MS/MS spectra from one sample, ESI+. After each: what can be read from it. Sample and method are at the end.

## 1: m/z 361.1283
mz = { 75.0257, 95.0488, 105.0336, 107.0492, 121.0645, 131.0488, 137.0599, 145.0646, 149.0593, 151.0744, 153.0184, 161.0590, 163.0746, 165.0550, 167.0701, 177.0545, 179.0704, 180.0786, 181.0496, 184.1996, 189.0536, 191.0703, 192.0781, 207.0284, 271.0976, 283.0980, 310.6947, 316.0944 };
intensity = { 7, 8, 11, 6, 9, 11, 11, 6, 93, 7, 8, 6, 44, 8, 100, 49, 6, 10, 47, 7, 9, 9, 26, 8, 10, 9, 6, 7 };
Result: Likely formula C19H20O7 ([M+H]+, ion C19H21O7+). Observed at 8.3 min.
Annotated peaks: m/z 95.0488 C6H7O+; m/z 105.0336 C7H5O+; m/z 107.0492 C7H7O+; m/z 121.0645 C8H9O+; m/z 131.0488 C9H7O+; m/z 137.0599 C8H9O2+; m/z 145.0646 C10H9O+; m/z 149.0593 C9H9O2+; m/z 151.0744 C9H11O2+; m/z 153.0184 C7H5O4+; m/z 161.0590 C10H9O2+; m/z 163.0746 C10H11O2+; m/z 165.0550 C9H9O3+; m/z 167.0701 C9H11O3+; m/z 177.0545 C10H9O3+; m/z 179.0704 C10H11O3+; m/z 181.0496 C9H9O4+; m/z 189.0536 C11H9O3+; m/z 191.0703 C11H11O3+; m/z 192.0781 C11H12O3+•; m/z 207.0284 C10H7O5+

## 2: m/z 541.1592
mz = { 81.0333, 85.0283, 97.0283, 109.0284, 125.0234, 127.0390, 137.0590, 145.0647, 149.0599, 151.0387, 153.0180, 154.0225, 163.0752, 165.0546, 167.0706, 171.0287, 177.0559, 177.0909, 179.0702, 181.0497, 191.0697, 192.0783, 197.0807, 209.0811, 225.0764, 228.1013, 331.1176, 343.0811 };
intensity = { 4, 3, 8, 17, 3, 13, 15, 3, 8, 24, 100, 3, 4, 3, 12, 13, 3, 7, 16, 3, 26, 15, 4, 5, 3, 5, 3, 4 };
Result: Small ions: 171.0287 C7H7O5+, 127.0390 C6H7O3+, 109.0284 C6H5O2+, 97.0283 C5H5O2+. Ranked ion formulas (unconfirmed): C30H25N2O8+ (92% of fragment height). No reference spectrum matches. Observed at 8.3 min.

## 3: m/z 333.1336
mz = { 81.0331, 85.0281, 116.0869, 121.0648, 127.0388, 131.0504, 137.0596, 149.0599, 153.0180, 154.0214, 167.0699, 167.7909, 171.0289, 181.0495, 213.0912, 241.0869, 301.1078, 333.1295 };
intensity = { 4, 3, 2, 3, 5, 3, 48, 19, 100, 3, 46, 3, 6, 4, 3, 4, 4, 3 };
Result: Likely formula C18H20O6 ([M+H]+, ion C18H21O6+). Observed at 8.3 min.
Annotated peaks: m/z 127.0388 C6H7O3+; m/z 137.0596 C8H9O2+; m/z 149.0599 C9H9O2+; m/z 153.0180 C7H5O4+; m/z 167.0699 C9H11O3+; m/z 171.0289 C7H7O5+; m/z 181.0495 C9H9O4+; m/z 333.1295 C18H21O6+ (precursor)

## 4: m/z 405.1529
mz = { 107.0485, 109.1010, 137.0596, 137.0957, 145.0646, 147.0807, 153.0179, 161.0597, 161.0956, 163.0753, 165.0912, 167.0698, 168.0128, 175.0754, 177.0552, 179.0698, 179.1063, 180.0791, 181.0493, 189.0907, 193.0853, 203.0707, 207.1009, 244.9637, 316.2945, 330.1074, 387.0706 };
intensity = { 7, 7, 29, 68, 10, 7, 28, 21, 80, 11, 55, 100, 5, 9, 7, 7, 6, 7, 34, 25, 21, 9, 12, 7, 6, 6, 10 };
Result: Small ions: 165.0912 C10H13O2+, 137.0957 C9H13O+, 137.0596 C8H9O2+, 109.1010 C8H13+, 107.0485 C7H7O+. Ranked ion formulas (unconfirmed): C21H25O8+ (91% of fragment height). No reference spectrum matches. Observed at 8.3 min.

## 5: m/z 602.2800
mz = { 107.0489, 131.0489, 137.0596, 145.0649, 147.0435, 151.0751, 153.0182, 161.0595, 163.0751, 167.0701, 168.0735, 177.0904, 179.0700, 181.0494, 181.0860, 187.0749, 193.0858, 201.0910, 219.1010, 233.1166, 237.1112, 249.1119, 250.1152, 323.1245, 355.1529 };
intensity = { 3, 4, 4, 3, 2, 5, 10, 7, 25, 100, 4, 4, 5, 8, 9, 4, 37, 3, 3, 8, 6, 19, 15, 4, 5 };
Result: Tentatively COc1cc(CC(CO)C(COC2OC(CO)C(O)C(O)C2O)Cc2cc(OC)c(O)c(OC)c2)cc(OC)c1O or a related isomer (C28H40O13, [M+NH4]+). Class: Lignan glycosides. Observed at 8.3 min.
Annotated peaks: m/z 131.0489 C9H7O+; m/z 137.0596 C8H9O2+; m/z 151.0751 C9H11O2+; m/z 153.0182 C7H5O4+; m/z 161.0595 C10H9O2+; m/z 163.0751 C10H11O2+; m/z 167.0701 C9H11O3+; m/z 177.0904 C11H13O2+; m/z 179.0700 C10H11O3+; m/z 181.0494 C9H9O4+; m/z 181.0860 C10H13O3+; m/z 187.0749 C12H11O2+; m/z 193.0858 C11H13O3+; m/z 233.1166 C14H17O3+; m/z 237.1112 C13H17O4+; m/z 249.1119 C14H17O4+
Candidates for C28H40O13 [M+NH4]+, with the chance of each: COc1cc(CC(CO)C(COC2OC(CO)C(O)C(O)C2O)Cc2cc(OC)c(O)c(OC)c2)cc(OC)c1O (0.23); COCC(Cc1cc(OC)c(O)c(OC)c1)C(COC1OC(CO)C(O)C(O)C1O)Cc1cc(O)c(O)c(OC)c1 (0.04); COc1cc(CC(CO)C(CO)Cc2cc(OC)c(OC3OC(CO)C(O)C(O)C3O)c(OC)c2)cc(OC)c1O (0.03); not listed (0.70)

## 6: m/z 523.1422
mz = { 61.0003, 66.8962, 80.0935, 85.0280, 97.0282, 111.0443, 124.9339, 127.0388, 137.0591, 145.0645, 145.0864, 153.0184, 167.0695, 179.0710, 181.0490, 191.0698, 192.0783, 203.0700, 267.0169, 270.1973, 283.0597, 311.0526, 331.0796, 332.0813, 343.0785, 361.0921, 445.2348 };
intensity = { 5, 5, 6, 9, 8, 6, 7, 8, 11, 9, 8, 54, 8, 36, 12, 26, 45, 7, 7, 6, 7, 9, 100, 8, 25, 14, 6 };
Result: Precursor loses C6H12O6 to 343.0785. Small ions: 127.0388 C6H7O3+, 111.0443 C6H7O2+, 97.0282 C5H5O2+, 85.0280 C4H5O2+. Formula: undetermined. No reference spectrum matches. Observed at 8.3 min.

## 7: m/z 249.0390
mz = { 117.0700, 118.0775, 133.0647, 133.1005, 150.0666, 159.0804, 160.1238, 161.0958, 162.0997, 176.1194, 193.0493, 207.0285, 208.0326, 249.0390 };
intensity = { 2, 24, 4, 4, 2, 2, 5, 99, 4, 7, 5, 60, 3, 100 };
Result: Best ion formula, uncertain: C12H9O6+. Another ion of the same compound would help confirm this. Observed at 8.4 min.

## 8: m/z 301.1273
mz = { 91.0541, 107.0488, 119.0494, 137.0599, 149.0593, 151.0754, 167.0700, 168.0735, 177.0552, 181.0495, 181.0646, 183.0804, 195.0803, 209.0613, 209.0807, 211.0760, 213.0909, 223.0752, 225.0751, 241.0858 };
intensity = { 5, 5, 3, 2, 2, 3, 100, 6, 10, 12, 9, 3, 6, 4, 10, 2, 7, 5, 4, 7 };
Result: Best ion formula, uncertain: C14H21O7+. Observed at 8.4 min.
Annotated peaks: m/z 91.0541 C7H7+; m/z 107.0488 C7H7O+; m/z 167.0700 C9H11O3+; m/z 181.0495 C9H9O4+; m/z 181.0646 C13H9O+; m/z 209.0807 C11H13O4+ (loss of C3H8O3); m/z 225.0751 C11H13O5+ (loss of C3H8O2)
Candidates for C14H20O7 [M+H]+, with the chance of each: COc1cc(CCC(=O)OCC(O)CO)cc(OC)c1O (in silico) (0.11); not listed (0.89)

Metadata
Organisms in the study include: Aspergillaceae sp., Meruliaceae sp.
Acquired on: Q Exactive Plus
Study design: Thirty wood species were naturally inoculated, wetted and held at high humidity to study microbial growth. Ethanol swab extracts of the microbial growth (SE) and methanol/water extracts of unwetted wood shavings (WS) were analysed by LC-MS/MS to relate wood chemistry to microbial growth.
Material: unwetted wood shavings
Extract: 50/50 methanol/water
Study: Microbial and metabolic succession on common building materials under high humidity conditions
